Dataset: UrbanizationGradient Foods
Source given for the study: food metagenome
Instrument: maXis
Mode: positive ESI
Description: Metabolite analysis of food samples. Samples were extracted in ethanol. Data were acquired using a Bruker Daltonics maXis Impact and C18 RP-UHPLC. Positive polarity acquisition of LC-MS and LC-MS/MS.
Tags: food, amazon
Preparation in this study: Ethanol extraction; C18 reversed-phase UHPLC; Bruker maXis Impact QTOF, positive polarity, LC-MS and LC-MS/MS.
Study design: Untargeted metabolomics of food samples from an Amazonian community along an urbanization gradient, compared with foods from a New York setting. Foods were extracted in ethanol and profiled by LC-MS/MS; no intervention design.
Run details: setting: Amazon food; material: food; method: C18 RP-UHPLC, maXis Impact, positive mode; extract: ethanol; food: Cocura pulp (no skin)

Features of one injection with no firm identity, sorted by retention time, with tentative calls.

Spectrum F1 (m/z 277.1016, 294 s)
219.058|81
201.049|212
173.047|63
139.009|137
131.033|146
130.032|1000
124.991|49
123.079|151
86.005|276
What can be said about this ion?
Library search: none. Candidate ion formulas, none certain: C14H17N2O2S+ 0.15.

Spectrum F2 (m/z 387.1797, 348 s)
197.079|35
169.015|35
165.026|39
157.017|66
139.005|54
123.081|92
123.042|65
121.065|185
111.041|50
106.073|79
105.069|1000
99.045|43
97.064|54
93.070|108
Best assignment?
Ion C22H27O6+, likely [M+H]+ of C22H26O6; structure open.
Annotated peaks: 121.065 C8H9O+; 105.069 C8H9+; 99.045 C5H7O2+; 93.070 C7H9+
Candidates for C22H26O6 [M+H]+, with the chance of each: Cc1ccc(C2OC3COC(c4ccc(C)cc4)OC3C(C(O)CO)O2)cc1: 0.51; Cc1ccc(C2OCC(C3OC(c4ccc(C)cc4)OC3C(O)CO)O2)cc1: 0.05; Cc1ccc(C2OCC(C(O)C(O)C3COC(c4ccc(C)cc4)O3)O2)cc1: 0.04; something else: 0.40

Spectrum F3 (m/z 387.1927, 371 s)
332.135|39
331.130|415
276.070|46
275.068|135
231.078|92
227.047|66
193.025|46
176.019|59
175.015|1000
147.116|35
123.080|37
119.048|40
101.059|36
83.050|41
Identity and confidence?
Tentative composition C19H32O6P+.
Annotated peaks: 331.130 C15H24O6P+ (C4H8 lost); 275.068 C11H16O6P+; 231.078 C10H16O4P+; 227.047 C10H12O4P+; 175.015 C6H8O4P+; 83.050 C5H7O+
Candidates for C19H31O6P [M+H]+, with the chance of each: CC(C)(C)c1ccc(OP2(=O)OCC(CO)(CO)CO2)c(C(C)(C)C)c1 (in silico): 0.18; something else: 0.82

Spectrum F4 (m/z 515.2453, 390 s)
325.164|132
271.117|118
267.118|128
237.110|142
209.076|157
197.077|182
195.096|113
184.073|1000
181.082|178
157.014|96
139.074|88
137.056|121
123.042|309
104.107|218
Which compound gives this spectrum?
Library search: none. No confident formula. Small ions: 104.107 C5H14NO+. Possible markers: 104.107 (choline).

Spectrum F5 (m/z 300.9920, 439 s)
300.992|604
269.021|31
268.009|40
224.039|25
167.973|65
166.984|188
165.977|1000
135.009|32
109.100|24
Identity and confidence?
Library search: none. Candidate ion formulas, none certain: C10H6FN2O6S+ 0.58. Top candidate: [M+H]+ of C10H5FN2O6S.

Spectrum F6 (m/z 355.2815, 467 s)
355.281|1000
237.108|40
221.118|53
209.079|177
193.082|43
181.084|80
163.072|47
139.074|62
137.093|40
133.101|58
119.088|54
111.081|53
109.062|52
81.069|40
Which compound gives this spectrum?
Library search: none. No confident formula. Small ions: 133.101 C10H13+, 111.081 C7H11O+.

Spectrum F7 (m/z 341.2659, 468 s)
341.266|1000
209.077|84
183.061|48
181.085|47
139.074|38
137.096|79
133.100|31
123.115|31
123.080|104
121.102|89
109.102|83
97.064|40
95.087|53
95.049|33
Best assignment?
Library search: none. No confident formula. Small ions: 121.102 C9H13+, 109.102 C8H13+.

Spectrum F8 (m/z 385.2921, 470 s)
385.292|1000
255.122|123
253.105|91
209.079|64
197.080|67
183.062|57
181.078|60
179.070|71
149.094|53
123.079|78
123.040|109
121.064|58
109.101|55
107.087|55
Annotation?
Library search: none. No confident formula. Small ions: 109.101 C8H13+.

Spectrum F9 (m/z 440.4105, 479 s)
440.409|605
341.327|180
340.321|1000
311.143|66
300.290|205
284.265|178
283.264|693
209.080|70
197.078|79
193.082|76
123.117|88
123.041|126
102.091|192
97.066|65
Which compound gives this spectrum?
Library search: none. Candidate ion formulas, none certain: C27H54NO3+ 0.52. Top candidate: [M+H]+ of C27H53NO3. If C27H54NO3+: main product ions: 340.321 C21H42NO2+, 300.290 C18H38NO2+, 283.264 C18H35O2+, 123.117 C9H15+, 102.091 C5H12NO+.

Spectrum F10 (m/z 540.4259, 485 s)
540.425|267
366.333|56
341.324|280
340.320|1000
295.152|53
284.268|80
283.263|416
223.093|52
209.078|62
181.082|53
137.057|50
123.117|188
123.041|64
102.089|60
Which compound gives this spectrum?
Ion C31H58NO6+, likely [M+H]+ of C31H57NO6; structure open. Class: Fatty Acyls.
Annotated peaks: 540.425 C31H58NO6+ (precursor); 340.320 C21H42NO2+; 283.263 C18H35O2+; 123.117 C9H15+
Candidates for C31H57NO6 [M+H]+, with the chance of each: CCCCCCCCCCCCCCCC(=O)OCCN1C(C)(C)CC(OC(=O)CCC(=O)O)CC1(C)C (in silico): 0.23; something else: 0.77

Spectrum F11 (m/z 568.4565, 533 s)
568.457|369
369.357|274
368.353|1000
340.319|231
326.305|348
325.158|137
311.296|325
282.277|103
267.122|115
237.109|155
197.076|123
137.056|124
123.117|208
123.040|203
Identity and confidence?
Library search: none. No confident formula. Small ions: 123.117 C9H15+.

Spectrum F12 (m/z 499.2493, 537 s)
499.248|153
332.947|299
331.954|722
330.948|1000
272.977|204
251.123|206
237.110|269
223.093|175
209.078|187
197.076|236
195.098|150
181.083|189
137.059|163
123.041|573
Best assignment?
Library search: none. No confident formula.

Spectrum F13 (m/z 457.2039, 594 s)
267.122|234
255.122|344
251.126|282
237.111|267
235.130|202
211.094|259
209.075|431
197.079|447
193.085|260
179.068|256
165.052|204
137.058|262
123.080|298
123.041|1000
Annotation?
Ion C20H34NaO10+, likely [M+Na]+ of C20H34O10; structure open. This scan alone may not settle the call.
Annotated peaks: 267.122 C14H19O5+; 255.122 C13H19O5+; 251.126 C12H20NaO4+; 211.094 C9H16NaO4+; 165.052 C7H10NaO3+

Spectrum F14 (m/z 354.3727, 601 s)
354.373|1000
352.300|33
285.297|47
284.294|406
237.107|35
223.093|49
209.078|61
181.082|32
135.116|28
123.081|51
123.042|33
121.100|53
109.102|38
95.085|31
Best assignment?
Ion C23H48NO+, likely [M+H]+ of C23H47NO; structure open.
Annotated peaks: 354.373 C23H48NO+ (precursor); 284.294 C18H38NO+ (C5H10 lost); 109.102 C8H13+; 95.085 C7H11+

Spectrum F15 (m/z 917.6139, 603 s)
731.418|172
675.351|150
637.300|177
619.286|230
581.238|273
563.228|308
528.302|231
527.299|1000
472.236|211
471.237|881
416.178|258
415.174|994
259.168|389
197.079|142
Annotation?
Likely CC(C)(C)c1cc(CCC(=O)OCC(CO)(COC(=O)CCc2cc(C(C)(C)C)c(O)c(C(C)(C)C)c2)COC(=O)CCc2cc(C(C)(C)C)c(O)c(C(C)(C)C)c2)cc(C(C)(C)C)c1O (C56H84O10, [M+H]+).
Annotated peaks: 731.418 C44H59O9+; 675.351 C40H51O9+; 637.300 C36H45O10+; 581.238 C32H37O10+; 563.228 C32H35O9+; 527.299 C31H43O7+; 471.237 C27H35O7+; 415.174 C23H27O7+
Candidates for C56H84O10 [M+H]+, with the chance of each: CC(C)(C)c1cc(CCC(=O)OCC(CO)(COC(=O)CCc2cc(C(C)(C)C)c(O)c(C(C)(C)C)c2)COC(=O)CCc2cc(C(C)(C)C)c(O)c(C(C)(C)C)c2)cc(C(C)(C)C)c1O: 0.70; something else: 0.30

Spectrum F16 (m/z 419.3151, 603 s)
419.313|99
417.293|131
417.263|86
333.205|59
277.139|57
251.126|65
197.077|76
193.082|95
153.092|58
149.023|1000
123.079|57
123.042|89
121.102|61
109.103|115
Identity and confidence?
Tentative composition C26H43O4+.
Annotated peaks: 419.313 C26H43O4+ (precursor); 333.205 C20H29O4+ (C6H14 lost); 153.092 C9H13O2+; 149.023 C8H5O3+; 121.102 C9H13+

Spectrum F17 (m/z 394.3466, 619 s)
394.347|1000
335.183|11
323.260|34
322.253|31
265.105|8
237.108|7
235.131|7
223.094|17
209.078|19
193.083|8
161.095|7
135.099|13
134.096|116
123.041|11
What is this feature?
Tentatively DODPA, CC(C)(C)CC(C)(C)c1ccc(Nc2ccc(C(C)(C)CC(C)(C)C)cc2)cc1 (C28H43N, [M+H]+). Class: Benzene and substituted derivatives.
Annotated peaks: 394.347 C28H44N+ (precursor); 323.260 C23H33N+•; 322.253 C23H32N+ (C5H12 lost); 134.096 C9H12N+
Candidates for C28H43N [M+H]+, with the chance of each: DODPA, CC(C)(C)CC(C)(C)c1ccc(Nc2ccc(C(C)(C)CC(C)(C)C)cc2)cc1: 0.68; CCCCCC(C)(C)c1ccc(Nc2ccc(C(C)(C)CCCCC)cc2)cc1: 0.05; something else: 0.27

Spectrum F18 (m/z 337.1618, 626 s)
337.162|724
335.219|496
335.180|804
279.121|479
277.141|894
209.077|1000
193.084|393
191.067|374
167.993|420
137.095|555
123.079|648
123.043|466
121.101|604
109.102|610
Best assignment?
Tentative composition C16H26NaO6+. This spectrum alone may not be enough to confirm it.

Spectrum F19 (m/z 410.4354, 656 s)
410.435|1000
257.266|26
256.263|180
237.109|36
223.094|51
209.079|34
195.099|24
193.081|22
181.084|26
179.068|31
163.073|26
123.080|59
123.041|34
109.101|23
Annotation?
Ion C27H56NO+, likely [M+H]+ of C27H55NO; structure open.

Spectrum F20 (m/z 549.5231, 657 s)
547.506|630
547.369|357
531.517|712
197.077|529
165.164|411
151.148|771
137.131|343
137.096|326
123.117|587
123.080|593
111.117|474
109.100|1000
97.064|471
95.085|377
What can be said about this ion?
Tentative composition C36H69O3+. This scan alone may not settle the call.
Annotated peaks: 165.164 C12H21+; 151.148 C11H19+; 137.096 C9H13O+; 123.117 C9H15+; 111.117 C8H15+; 109.100 C8H13+; 97.064 C6H9O+; 95.085 C7H11+

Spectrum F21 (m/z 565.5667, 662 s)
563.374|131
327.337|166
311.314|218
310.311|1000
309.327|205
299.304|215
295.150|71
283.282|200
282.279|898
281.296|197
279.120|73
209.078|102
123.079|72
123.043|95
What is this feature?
Tentative composition C36H73N2O2+. This spectrum alone may not be enough to confirm it.
Annotated peaks: 327.337 C20H43N2O+; 310.311 C20H40NO+; 309.327 C20H41N2+; 282.279 C18H36NO+; 281.296 C18H37N2+
Candidates for C36H72N2O2 [M+H]+, with the chance of each: N-[2-(hexadecanoylamino)ethyl]octadecanamide, CCCCCCCCCCCCCCCCCC(=O)NCCNC(=O)CCCCCCCCCCCCCCC: 0.11; CCCCCCCCCCCCCCCC(=O)NCCN(CC)C(=O)CCCCCCCCCCCCCCC (in silico): 0.05; something else: 0.84

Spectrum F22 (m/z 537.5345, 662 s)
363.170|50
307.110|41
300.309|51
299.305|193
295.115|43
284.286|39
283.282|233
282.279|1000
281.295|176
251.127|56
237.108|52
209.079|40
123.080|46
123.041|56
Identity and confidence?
Tentative composition C34H69N2O2+. This spectrum alone may not be enough to confirm it.
Annotated peaks: 299.305 C18H39N2O+; 282.279 C18H36NO+; 281.295 C18H37N2+
Candidates for C34H68N2O2 [M+H]+, with the chance of each: N-[2-(hexadecanoylamino)ethyl]hexadecanamide, CCCCCCCCCCCCCCCC(=O)NCCNC(=O)CCCCCCCCCCCCCCC: 0.42; something else: 0.58

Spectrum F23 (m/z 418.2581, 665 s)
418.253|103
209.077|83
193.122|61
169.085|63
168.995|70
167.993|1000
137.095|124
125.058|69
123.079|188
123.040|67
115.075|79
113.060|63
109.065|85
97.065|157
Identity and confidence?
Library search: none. No confident formula. Small ions: 113.060 C6H9O2+, 109.065 C7H9O+.

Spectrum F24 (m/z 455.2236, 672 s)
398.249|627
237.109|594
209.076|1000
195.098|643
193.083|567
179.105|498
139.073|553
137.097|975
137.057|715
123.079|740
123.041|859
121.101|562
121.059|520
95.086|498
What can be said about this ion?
Ion C21H36NaO9+, likely [M+Na]+ of C21H36O9; structure open.
Annotated peaks: 139.073 C6H12NaO2+; 137.097 C9H13O+; 121.101 C9H13+; 95.086 C7H11+

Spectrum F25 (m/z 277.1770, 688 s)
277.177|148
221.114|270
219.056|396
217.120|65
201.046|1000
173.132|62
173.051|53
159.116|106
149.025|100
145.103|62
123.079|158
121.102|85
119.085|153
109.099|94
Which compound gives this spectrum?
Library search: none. No confident formula. Precursor loses C4H8 to 221.114. Small ions: 121.102 C9H13+.

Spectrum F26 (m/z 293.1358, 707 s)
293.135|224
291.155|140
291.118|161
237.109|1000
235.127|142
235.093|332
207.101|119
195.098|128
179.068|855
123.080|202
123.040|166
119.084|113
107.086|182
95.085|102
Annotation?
Tentative composition C14H22NaO5+. This spectrum alone may not be enough to confirm it.
Annotated peaks: 293.135 C14H22NaO5+ (precursor); 235.093 C11H16NaO4+ (C3H6O lost); 207.101 C12H15O3+ (C2H7NaO2 lost); 107.086 C8H11+

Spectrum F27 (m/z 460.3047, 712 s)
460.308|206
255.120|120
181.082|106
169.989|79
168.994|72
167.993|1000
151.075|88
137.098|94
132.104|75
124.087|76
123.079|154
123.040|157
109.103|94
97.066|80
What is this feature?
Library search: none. No confident formula. Small ions: 124.087 C6H10N3+.

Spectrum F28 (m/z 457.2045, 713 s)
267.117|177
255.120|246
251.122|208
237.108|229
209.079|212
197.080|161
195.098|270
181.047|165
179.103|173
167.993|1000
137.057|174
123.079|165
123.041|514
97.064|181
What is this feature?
Tentative composition C20H34NaO10+. This spectrum alone may not be enough to confirm it.

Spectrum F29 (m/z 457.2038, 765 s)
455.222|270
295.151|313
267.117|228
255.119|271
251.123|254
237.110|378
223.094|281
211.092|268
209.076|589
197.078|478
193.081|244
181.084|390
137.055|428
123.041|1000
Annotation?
Ion C20H34NaO10+, likely [M+Na]+ of C20H34O10; structure open. This scan alone may not settle the call.
Annotated peaks: 295.151 C14H24NaO5+; 255.119 C11H20NaO5+; 223.094 C10H16NaO4+
